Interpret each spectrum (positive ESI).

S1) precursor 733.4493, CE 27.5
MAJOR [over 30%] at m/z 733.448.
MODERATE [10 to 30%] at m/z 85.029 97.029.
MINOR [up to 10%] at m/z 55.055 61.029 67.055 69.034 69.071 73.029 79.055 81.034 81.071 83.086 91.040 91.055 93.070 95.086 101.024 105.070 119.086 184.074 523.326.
Low-mass fragments fit 119.086 C9H11+, 105.070 C8H9+, 101.024 C4H5O3+, 97.029 C5H5O2+, 95.086 C7H11+, 93.070 C7H9+, 91.055 C7H7+, 91.040 C3H7O3+, 85.029 C4H5O2+, 83.086 C6H11+, 73.029 C3H5O2+. Commonly read as 91.055 (benzyl or tropylium), though other structures fit.

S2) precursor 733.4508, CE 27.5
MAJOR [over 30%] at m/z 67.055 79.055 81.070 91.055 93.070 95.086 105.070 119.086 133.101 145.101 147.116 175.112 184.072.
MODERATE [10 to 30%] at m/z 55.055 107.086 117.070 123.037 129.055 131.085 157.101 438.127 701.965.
Low-mass fragments fit 145.101 C11H13+, 133.101 C10H13+, 131.085 C10H11+, 129.055 C6H9O3+, 119.086 C9H11+, 117.070 C9H9+, 107.086 C8H11+, 105.070 C8H9+, 95.086 C7H11+, 93.070 C7H9+, 91.055 C7H7+, 81.070 C6H9+, 79.055 C6H7+, 67.055 C5H7+. Commonly read as 91.055 (benzyl or tropylium), though other structures fit.

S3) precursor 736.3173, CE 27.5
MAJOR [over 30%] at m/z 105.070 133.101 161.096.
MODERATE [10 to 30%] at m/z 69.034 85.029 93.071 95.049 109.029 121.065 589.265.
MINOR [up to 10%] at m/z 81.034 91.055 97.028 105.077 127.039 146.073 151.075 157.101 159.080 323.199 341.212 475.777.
Ion formula probably C36H50NO15+.
Peak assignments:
  m/z 69.034 C4H5O+
  m/z 81.034 C5H5O+
  m/z 85.029 C4H5O2+
  m/z 91.055 C7H7+
  m/z 93.071 C7H9+
  m/z 95.049 C6H7O+
  m/z 97.028 C5H5O2+
  m/z 105.070 C8H9+
  m/z 109.029 C6H5O2+
  m/z 121.065 C8H9O+
  m/z 127.039 C6H7O3+
  m/z 133.101 C10H13+
  m/z 151.075 C9H11O2+
  m/z 157.101 C12H13+
  m/z 159.080 C11H11O+
  m/z 161.096 C11H13O+
  m/z 341.212 C22H29O3+
  m/z 589.265 C31H41O11+

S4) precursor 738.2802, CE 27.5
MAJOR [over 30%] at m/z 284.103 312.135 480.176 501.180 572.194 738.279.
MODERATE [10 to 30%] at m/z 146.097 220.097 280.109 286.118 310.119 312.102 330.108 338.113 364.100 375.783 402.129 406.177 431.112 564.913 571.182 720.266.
Low-mass fragments fit 146.097 C10H12N+.

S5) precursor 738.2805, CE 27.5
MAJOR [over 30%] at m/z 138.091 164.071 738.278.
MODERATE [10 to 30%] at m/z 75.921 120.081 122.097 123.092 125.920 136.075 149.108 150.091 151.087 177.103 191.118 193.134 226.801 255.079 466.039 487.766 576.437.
Low-mass fragments fit 151.087 C8H11N2O+, 150.091 C9H12NO+, 149.108 C9H13N2+, 138.091 C8H12NO+, 123.092 C7H11N2+, 122.097 C8H12N+, 120.081 C8H10N+. Commonly read as 120.081 (phenylalanine immonium), though other structures fit.

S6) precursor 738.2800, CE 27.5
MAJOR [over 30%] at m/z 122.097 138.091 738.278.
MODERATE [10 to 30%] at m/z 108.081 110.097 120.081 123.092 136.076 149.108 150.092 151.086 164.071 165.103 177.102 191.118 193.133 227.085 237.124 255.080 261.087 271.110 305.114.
Low-mass fragments fit 165.103 C9H13N2O+, 150.092 C9H12NO+, 149.108 C9H13N2+, 138.091 C8H12NO+, 136.076 C8H10NO+, 123.092 C7H11N2+, 122.097 C8H12N+, 120.081 C8H10N+, 110.097 C7H12N+, 108.081 C7H10N+. Commonly read as 136.076 (tyrosine immonium), 120.081 (phenylalanine immonium), though other structures fit.

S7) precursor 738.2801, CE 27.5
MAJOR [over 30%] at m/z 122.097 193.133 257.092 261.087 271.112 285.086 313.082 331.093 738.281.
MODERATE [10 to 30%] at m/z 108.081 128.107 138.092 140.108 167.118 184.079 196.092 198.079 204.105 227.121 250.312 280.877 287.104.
Low-mass fragments fit 167.118 C9H15N2O+, 140.108 C8H14NO+, 138.092 C8H12NO+, 128.107 C7H14NO+, 122.097 C8H12N+, 108.081 C7H10N+.

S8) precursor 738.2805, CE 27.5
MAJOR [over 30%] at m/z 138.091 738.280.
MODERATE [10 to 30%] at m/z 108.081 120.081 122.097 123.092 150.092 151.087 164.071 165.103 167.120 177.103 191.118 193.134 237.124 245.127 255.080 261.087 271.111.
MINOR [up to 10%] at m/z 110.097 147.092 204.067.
Low-mass fragments fit 165.103 C9H13N2O+, 151.087 C8H11N2O+, 150.092 C9H12NO+, 147.092 C9H11N2+, 138.091 C8H12NO+, 123.092 C7H11N2+, 122.097 C8H12N+, 120.081 C8H10N+, 110.097 C7H12N+, 108.081 C7H10N+. Commonly read as 120.081 (phenylalanine immonium), though other structures fit.

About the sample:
Organism listed for the study: Physcomitrium patens
Acquired on: Q Exactive
Data set: Reference metabolome of Physcomitrium patens, several tissues, redundant spectra removed
